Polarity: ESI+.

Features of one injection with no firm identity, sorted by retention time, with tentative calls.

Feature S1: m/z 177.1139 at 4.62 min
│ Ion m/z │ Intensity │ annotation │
│ 56.050 │ 3 │ C3H6N+ │
│ 57.034 │ 4 │  │
│ 73.029 │ 13 │  │
│ 81.045 │ 4 │ C4H5N2+ │
│ 83.061 │ 3 │ C4H7N2+ │
│ 88.022 │ 9 │  │
│ 91.890 │ 4 │  │
│ 95.060 │ 4 │ C5H7N2+ │
│ 96.056 │ 3 │ C4H6N3+ │
│ 96.068 │ 3 │  │
│ 97.076 │ 3 │ C5H9N2+ │
│ 98.071 │ 4 │ C4H8N3+ │
│ 109.076 │ 3 │ C6H9N2+ │
│ 109.101 │ 2 │  │
│ 110.072 │ 9 │ C5H8N3+ │
│ 121.102 │ 3 │  │
│ 122.072 │ 7 │ C6H8N3+ │
│ 123.092 │ 4 │ C7H11N2+ │
│ 124.100 │ 7 │  │
│ 134.072 │ 3 │ C7H8N3+ │
│ 136.087 │ 11 │ C7H10N3+ │
│ 137.096 │ 9 │  │
│ 138.115 │ 3 │  │
│ 149.023 │ 12 │  │
│ 150.103 │ 15 │ C8H12N3+ │
│ 160.087 │ 4 │ C9H10N3+ │
│ 161.096 │ 3 │ C9H11N3+• │
│ 177.114 │ 100 │ C9H13N4+ precursor │
Which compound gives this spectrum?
Ion formula probably C9H13N4+. Estimated probability 0.65.

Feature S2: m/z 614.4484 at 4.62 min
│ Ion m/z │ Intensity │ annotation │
│ 57.034 │ 9 │ C3H5O+ │
│ 59.050 │ 100 │ C3H7O+ │
│ 64.007 │ 5 │  │
│ 89.060 │ 20 │ C4H9O2+ │
│ 97.065 │ 10 │ C6H9O+ │
│ 115.076 │ 36 │ C6H11O2+ │
│ 117.091 │ 22 │ C6H13O2+ │
│ 133.086 │ 14 │ C6H13O3+ │
│ 175.133 │ 8 │ C9H19O3+ │
│ 177.113 │ 6 │ C8H17O4+ │
│ 183.175 │ 7 │ C12H23O+ │
│ 197.027 │ 6 │  │
│ 212.220 │ 5 │  │
│ 226.926 │ 6 │  │
│ 233.176 │ 5 │ C12H25O4+ │
│ 238.940 │ 5 │  │
│ 240.109 │ 5 │  │
│ 266.803 │ 5 │  │
│ 281.124 │ 5 │ C11H21O8+ │
│ 298.960 │ 5 │  │
│ 309.668 │ 5 │  │
│ 354.788 │ 5 │  │
│ 398.177 │ 5 │  │
│ 415.057 │ 5 │  │
│ 417.679 │ 5 │  │
│ 446.370 │ 5 │  │
│ 491.533 │ 5 │  │
│ 553.499 │ 6 │  │
Identity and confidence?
Likely formula C30H60O11 ([M+NH4]+, ion C30H64NO11+). Likely class: Organooxygen compounds. Estimated probability 0.89.
Ranked candidates for C30H60O11 [M+NH4]+: CC(O)COC(C)COC(C)COC(C)COC(C)COC(C)COC(C)COC(C)COC(C)COCC1CO1 (in silico) (16%); CC(CO)OCC(C)OCC(C)OCC(C)OCC(C)OCC(C)OCC(C)OCC(C)OCC(C)OCC1CO1 (in silico) (6%); other (78%)

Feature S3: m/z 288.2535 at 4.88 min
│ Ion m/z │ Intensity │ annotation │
│ 55.055 │ 3 │  │
│ 57.070 │ 4 │ C4H9+ │
│ 69.070 │ 8 │ C5H9+ │
│ 70.065 │ 6 │ C4H8N+ │
│ 81.070 │ 6 │ C6H9+ │
│ 83.086 │ 5 │ C6H11+ │
│ 88.076 │ 43 │ C4H10NO+ │
│ 90.977 │ 100 │  │
│ 93.070 │ 3 │  │
│ 95.086 │ 10 │ C7H11+ │
│ 97.101 │ 3 │  │
│ 105.070 │ 4 │ C8H9+ │
│ 106.086 │ 88 │ C4H12NO2+ │
│ 107.086 │ 3 │  │
│ 109.065 │ 4 │  │
│ 109.101 │ 8 │ C8H13+ │
│ 121.101 │ 4 │  │
│ 123.081 │ 3 │  │
│ 133.101 │ 3 │  │
│ 137.858 │ 3 │  │
│ 151.112 │ 4 │ C10H15O+ │
│ 215.127 │ 3 │  │
│ 220.935 │ 29 │  │
│ 226.181 │ 15 │ C13H24NO2+ │
│ 227.201 │ 14 │ C14H27O2+ │
│ 242.306 │ 3 │  │
│ 251.079 │ 3 │  │
│ 288.253 │ 12 │ C16H34NO3+ precursor │
What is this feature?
[M+H]+ of C16H33NO3: Lauryl diethanolamide, CCCCCCCCCCCC(=O)N(CCO)CCO, or an isomer much like it. Likely class: Fatty Acyls. Estimated probability 0.91.
Ranked candidates for C16H33NO3 [M+H]+: Lauryl diethanolamide, CCCCCCCCCCCC(=O)N(CCO)CCO (91%); other (9%)

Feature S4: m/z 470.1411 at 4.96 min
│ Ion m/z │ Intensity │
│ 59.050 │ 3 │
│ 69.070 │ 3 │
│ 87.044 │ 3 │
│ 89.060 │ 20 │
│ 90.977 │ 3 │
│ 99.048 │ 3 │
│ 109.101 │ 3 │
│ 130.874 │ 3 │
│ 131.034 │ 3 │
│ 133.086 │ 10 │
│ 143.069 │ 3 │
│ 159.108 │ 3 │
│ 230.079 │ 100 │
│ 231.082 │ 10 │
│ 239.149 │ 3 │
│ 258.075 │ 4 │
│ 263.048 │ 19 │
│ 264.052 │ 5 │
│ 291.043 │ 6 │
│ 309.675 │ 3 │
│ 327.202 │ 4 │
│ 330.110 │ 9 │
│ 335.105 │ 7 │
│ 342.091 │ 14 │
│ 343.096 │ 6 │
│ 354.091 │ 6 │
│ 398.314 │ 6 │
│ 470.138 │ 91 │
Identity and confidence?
Fragments with one fitting formula: 133.086 C6H13O3+, 89.060 C4H9O2+. Often a marker: 89.060 (polyethylene glycol unit); isomers are possible. Formula: undetermined. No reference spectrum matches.

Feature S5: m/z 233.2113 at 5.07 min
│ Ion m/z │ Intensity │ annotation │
│ 52.952 │ 6 │  │
│ 53.926 │ 5 │  │
│ 57.070 │ 52 │ C4H9+ │
│ 71.086 │ 81 │ C5H11+ │
│ 85.101 │ 42 │ C6H13+ │
│ 89.060 │ 100 │  │
│ 91.888 │ 13 │  │
│ 96.922 │ 8 │  │
│ 97.065 │ 6 │ C6H9O+ │
│ 97.076 │ 10 │  │
│ 107.070 │ 69 │ C4H11O3+ │
│ 124.087 │ 13 │  │
│ 151.033 │ 12 │  │
│ 155.918 │ 6 │  │
│ 168.995 │ 6 │  │
│ 170.958 │ 9 │  │
│ 175.098 │ 7 │  │
│ 176.119 │ 9 │  │
│ 176.165 │ 7 │  │
│ 189.091 │ 7 │  │
│ 191.130 │ 10 │  │
Identity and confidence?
[M+H]+ of C13H28O3; best candidate, uncertain: 2-(2-nonoxyethoxy)ethanol, CCCCCCCCCOCCOCCO. Likely class: Organooxygen compounds. Estimated probability 0.55.
Ranked candidates for C13H28O3 [M+H]+: 2-(2-nonoxyethoxy)ethanol, CCCCCCCCCOCCOCCO (55%); 2-[2-(7-methyloctoxy)ethoxy]ethanol, CC(C)CCCCCCOCCOCCO (4%); other (41%)

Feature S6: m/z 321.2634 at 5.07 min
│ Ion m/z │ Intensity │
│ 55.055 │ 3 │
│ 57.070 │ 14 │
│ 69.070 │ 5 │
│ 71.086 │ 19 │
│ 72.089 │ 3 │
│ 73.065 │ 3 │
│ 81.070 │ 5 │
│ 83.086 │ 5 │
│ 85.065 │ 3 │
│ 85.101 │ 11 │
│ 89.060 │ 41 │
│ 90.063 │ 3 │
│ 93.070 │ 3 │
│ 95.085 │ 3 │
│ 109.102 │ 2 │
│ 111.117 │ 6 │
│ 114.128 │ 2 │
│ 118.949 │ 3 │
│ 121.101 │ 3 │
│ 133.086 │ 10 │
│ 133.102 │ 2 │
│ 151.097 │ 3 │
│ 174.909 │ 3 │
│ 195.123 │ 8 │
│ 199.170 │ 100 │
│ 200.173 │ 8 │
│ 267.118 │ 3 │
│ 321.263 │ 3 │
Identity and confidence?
Composition C17H37O5+; not identified further. Some main peaks are unassigned, so the spectrum may be mixed.

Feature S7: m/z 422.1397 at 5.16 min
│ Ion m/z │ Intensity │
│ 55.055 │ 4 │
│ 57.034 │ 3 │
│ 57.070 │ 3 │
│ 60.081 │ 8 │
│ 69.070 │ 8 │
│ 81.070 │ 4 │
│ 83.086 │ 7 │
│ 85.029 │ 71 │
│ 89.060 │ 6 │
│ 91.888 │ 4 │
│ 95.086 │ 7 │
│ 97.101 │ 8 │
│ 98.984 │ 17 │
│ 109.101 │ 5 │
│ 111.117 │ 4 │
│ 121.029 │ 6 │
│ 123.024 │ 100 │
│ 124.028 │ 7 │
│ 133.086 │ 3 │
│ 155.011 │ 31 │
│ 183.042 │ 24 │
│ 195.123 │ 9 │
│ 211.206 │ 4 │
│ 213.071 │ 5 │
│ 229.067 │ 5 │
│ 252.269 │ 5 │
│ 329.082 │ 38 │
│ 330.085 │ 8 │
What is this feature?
Fragments with one fitting formula: 109.101 C8H13+, 97.101 C7H13+, 95.086 C7H11+, 89.060 C4H9O2+, 85.029 C4H5O2+, 83.086 C6H11+, 69.070 C5H9+, 60.081 C3H10N+. Often a marker: 85.029 (the acylcarnitine marker); isomers are possible. Formula: undetermined. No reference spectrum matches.

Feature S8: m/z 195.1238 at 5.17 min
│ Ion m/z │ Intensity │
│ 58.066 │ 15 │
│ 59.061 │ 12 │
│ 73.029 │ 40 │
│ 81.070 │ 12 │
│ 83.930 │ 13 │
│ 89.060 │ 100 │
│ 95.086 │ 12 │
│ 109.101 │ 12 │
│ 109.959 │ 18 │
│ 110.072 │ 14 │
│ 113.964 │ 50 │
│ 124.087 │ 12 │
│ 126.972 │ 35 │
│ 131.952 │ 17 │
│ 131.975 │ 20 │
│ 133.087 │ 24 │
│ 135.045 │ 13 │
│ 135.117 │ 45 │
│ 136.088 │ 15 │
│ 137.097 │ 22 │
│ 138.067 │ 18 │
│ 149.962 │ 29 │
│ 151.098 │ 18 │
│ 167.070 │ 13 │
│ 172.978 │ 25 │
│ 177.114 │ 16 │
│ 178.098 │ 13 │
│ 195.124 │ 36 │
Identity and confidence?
Ion formula probably C9H15N4O+. Another ion of the same compound would help confirm this.

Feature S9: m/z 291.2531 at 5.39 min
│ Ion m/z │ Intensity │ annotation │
│ 55.055 │ 2 │  │
│ 57.070 │ 31 │ C4H9+ │
│ 69.070 │ 3 │  │
│ 71.086 │ 32 │ C5H11+ │
│ 81.016 │ 2 │  │
│ 81.070 │ 2 │  │
│ 83.060 │ 2 │  │
│ 83.086 │ 3 │  │
│ 85.065 │ 2 │  │
│ 85.101 │ 29 │ C6H13+ │
│ 89.060 │ 100 │  │
│ 90.063 │ 5 │  │
│ 90.977 │ 4 │  │
│ 95.086 │ 3 │  │
│ 105.070 │ 2 │  │
│ 107.070 │ 5 │ C4H11O3+ │
│ 107.086 │ 2 │  │
│ 109.101 │ 2 │  │
│ 111.080 │ 3 │  │
│ 121.102 │ 2 │  │
│ 131.086 │ 2 │  │
│ 133.086 │ 13 │  │
│ 133.102 │ 2 │  │
│ 151.097 │ 21 │ C6H15O4+ │
│ 159.798 │ 2 │  │
│ 177.164 │ 2 │  │
│ 206.082 │ 2 │  │
│ 238.223 │ 2 │  │
Which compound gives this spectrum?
[M+H]+ of C16H34O4; a weak lead is 2-[2-(2-decoxyethoxy)ethoxy]ethanol, CCCCCCCCCCOCCOCCOCCO or something close to it. Likely class: Organooxygen compounds. Estimated probability 0.53.
Ranked candidates for C16H34O4 [M+H]+: 2-[2-(2-decoxyethoxy)ethoxy]ethanol, CCCCCCCCCCOCCOCCOCCO (53%); 2-[2-(2-decan-2-yloxyethoxy)ethoxy]ethanol, CCCCCCCCC(C)OCCOCCOCCO (4%); other (43%)

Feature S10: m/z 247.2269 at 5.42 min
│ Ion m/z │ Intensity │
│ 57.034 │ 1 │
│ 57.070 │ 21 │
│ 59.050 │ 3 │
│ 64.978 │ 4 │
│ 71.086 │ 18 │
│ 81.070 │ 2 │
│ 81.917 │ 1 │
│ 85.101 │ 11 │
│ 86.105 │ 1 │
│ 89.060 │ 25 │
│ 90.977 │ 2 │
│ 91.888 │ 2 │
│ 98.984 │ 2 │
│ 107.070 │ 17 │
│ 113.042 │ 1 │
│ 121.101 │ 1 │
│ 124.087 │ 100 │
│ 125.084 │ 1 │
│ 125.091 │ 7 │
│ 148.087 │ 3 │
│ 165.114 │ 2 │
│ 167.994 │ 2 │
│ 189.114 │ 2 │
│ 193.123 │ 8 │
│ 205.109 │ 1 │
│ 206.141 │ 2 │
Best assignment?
Ion formula probably C14H31O3+.

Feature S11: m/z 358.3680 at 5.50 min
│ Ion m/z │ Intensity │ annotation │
│ 57.070 │ 5 │ C4H9+ │
│ 70.066 │ 5 │ C4H8N+ │
│ 81.070 │ 2 │ C6H9+ │
│ 83.086 │ 2 │ C6H11+ │
│ 87.044 │ 2 │ C4H7O2+ │
│ 88.076 │ 11 │ C4H10NO+ │
│ 90.977 │ 3 │  │
│ 95.086 │ 2 │ C7H11+ │
│ 102.092 │ 4 │ C5H12NO+ │
│ 105.034 │ 3 │  │
│ 106.087 │ 6 │ C4H12NO2+ │
│ 107.086 │ 1 │ C8H11+ │
│ 109.102 │ 2 │ C8H13+ │
│ 113.096 │ 1 │ C7H13O+ │
│ 120.045 │ 8 │  │
│ 123.025 │ 4 │  │
│ 163.075 │ 5 │  │
│ 213.071 │ 2 │  │
│ 214.067 │ 3 │  │
│ 241.066 │ 2 │  │
│ 269.745 │ 1 │  │
│ 313.271 │ 2 │  │
│ 317.208 │ 2 │  │
│ 318.092 │ 1 │  │
│ 323.186 │ 1 │  │
│ 340.358 │ 7 │ C22H46NO+ │
│ 341.361 │ 3 │  │
│ 358.368 │ 100 │ C22H48NO2+ precursor │
Annotation?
Likely formula C22H47NO2 ([M+H]+, ion C22H48NO2+). Estimated probability 0.76.

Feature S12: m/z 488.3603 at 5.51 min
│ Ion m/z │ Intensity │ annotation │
│ 57.070 │ 58 │ C4H9+ │
│ 80.948 │ 10 │  │
│ 80.951 │ 8 │  │
│ 87.044 │ 8 │ C4H7O2+ │
│ 89.060 │ 100 │  │
│ 90.977 │ 14 │  │
│ 91.889 │ 8 │  │
│ 93.070 │ 9 │ C7H9+ │
│ 119.086 │ 8 │ C9H11+ │
│ 121.065 │ 65 │ C8H9O+ │
│ 122.028 │ 10 │  │
│ 127.162 │ 7 │  │
│ 133.086 │ 47 │  │
│ 137.060 │ 9 │ C8H9O2+ │
│ 147.080 │ 16 │ C10H11O+ │
│ 149.974 │ 6 │  │
│ 165.091 │ 33 │ C10H13O2+ │
│ 169.025 │ 6 │  │
│ 177.113 │ 12 │  │
│ 191.108 │ 6 │  │
│ 209.118 │ 12 │ C12H17O3+ │
│ 216.923 │ 6 │  │
│ 233.190 │ 11 │ C16H25O+ │
│ 277.216 │ 37 │  │
│ 359.207 │ 28 │ C18H31O7+ │
│ 447.216 │ 7 │  │
│ 465.450 │ 6 │  │
│ 471.333 │ 21 │ C26H47O7+ │
Annotation?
Likely CC(C)(C)CC(C)(C)c1ccc(OCCOCCOCCOCCOCCOCCO)cc1 (C26H46O7, [M+NH4]+). Likely class: Benzene and substituted derivatives. Estimated probability 0.76.
Ranked candidates for C26H46O7 [M+NH4]+: CC(C)(C)CC(C)(C)c1ccc(OCCOCCOCCOCCOCCOCCO)cc1 (76%); other (24%)

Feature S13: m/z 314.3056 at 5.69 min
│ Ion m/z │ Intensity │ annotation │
│ 57.070 │ 11 │ C4H9+ │
│ 67.055 │ 12 │ C5H7+ │
│ 79.054 │ 12 │ C6H7+ │
│ 81.070 │ 37 │ C6H9+ │
│ 83.086 │ 18 │ C6H11+ │
│ 90.977 │ 24 │  │
│ 91.054 │ 100 │ C7H7+ │
│ 91.889 │ 15 │  │
│ 92.058 │ 42 │  │
│ 95.049 │ 17 │ C6H7O+ │
│ 95.086 │ 37 │ C7H11+ │
│ 107.086 │ 14 │ C8H11+ │
│ 109.101 │ 19 │ C8H13+ │
│ 111.081 │ 12 │ C7H11O+ │
│ 121.101 │ 25 │ C9H13+ │
│ 123.024 │ 18 │  │
│ 123.081 │ 10 │ C8H11O+ │
│ 123.117 │ 12 │ C9H15+ │
│ 124.028 │ 11 │  │
│ 133.102 │ 15 │ C10H13+ │
│ 135.117 │ 11 │ C10H15+ │
│ 149.024 │ 36 │  │
│ 149.060 │ 18 │  │
│ 149.133 │ 11 │ C11H17+ │
│ 150.027 │ 32 │  │
│ 261.222 │ 22 │  │
│ 279.232 │ 61 │  │
│ 280.234 │ 15 │  │
Best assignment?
Ion formula probably C19H40NO2+. Estimated probability 0.76.

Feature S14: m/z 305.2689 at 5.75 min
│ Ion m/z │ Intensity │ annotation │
│ 55.055 │ 4 │  │
│ 57.070 │ 41 │ C4H9+ │
│ 59.050 │ 13 │ C3H7O+ │
│ 69.070 │ 3 │  │
│ 71.086 │ 49 │ C5H11+ │
│ 80.050 │ 3 │  │
│ 85.101 │ 31 │ C6H13+ │
│ 89.060 │ 100 │  │
│ 90.977 │ 47 │  │
│ 91.889 │ 5 │  │
│ 95.086 │ 6 │ C7H11+ │
│ 97.065 │ 3 │  │
│ 97.101 │ 4 │  │
│ 107.070 │ 14 │ C4H11O3+ │
│ 113.060 │ 3 │  │
│ 119.086 │ 3 │  │
│ 120.001 │ 3 │  │
│ 121.102 │ 3 │  │
│ 123.081 │ 6 │ C8H11O+ │
│ 123.117 │ 5 │ C9H15+ │
│ 133.087 │ 13 │  │
│ 149.096 │ 32 │  │
│ 151.097 │ 25 │ C6H15O4+ │
│ 177.091 │ 3 │  │
│ 197.801 │ 3 │  │
│ 241.092 │ 3 │  │
│ 264.217 │ 3 │  │
│ 273.120 │ 3 │  │
Best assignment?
[M+H]+ of C17H36O4; a weak lead is 2-[2-(2-undecoxyethoxy)ethoxy]ethanol, CCCCCCCCCCCOCCOCCOCCO or something close to it. Likely class: Organooxygen compounds. Estimated probability 0.67.
Ranked candidates for C17H36O4 [M+H]+: 2-[2-(2-undecoxyethoxy)ethoxy]ethanol, CCCCCCCCCCCOCCOCCOCCO (67%); 2-[2-[2-(2-methyldecoxy)ethoxy]ethoxy]ethanol, CCCCCCCCC(C)COCCOCCOCCO (4%); other (29%)

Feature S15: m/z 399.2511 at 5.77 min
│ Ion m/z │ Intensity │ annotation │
│ 55.055 │ 29 │ C4H7+ │
│ 57.070 │ 68 │ C4H9+ │
│ 59.050 │ 7 │ C3H7O+ │
│ 71.086 │ 13 │ C5H11+ │
│ 72.081 │ 69 │  │
│ 81.070 │ 11 │ C6H9+ │
│ 83.086 │ 33 │ C6H11+ │
│ 89.060 │ 10 │ C4H9O2+ │
│ 91.889 │ 12 │  │
│ 95.085 │ 10 │ C7H11+ │
│ 98.984 │ 20 │ H4O4P+ │
│ 101.096 │ 36 │ C6H13O+ │
│ 105.034 │ 32 │ C7H5O+ │
│ 106.037 │ 13 │  │
│ 107.086 │ 10 │ C8H11+ │
│ 109.101 │ 13 │ C8H13+ │
│ 118.086 │ 90 │  │
│ 119.086 │ 7 │ C9H11+ │
│ 121.102 │ 7 │ C9H13+ │
│ 129.055 │ 7 │ C6H9O3+ │
│ 143.011 │ 13 │ C2H8O5P+ │
│ 199.074 │ 100 │ C6H16O5P+ │
│ 200.076 │ 7 │  │
│ 299.162 │ 32 │ C12H28O6P+ │
│ 311.295 │ 32 │  │
│ 331.222 │ 10 │  │
│ 358.149 │ 9 │  │
│ 382.332 │ 16 │  │
What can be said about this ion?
[M+H]+ of C18H39O7P; best candidate, uncertain: Tri(butoxyethyl)phosphate, CCCCOCCOP(=O)(OCCOCCCC)OCCOCCCC. Likely class: Organic phosphoric acids and derivatives. Estimated probability 0.58.
Ranked candidates for C18H39O7P [M+H]+: Tri(butoxyethyl)phosphate, CCCCOCCOP(=O)(OCCOCCCC)OCCOCCCC (58%); other (42%)
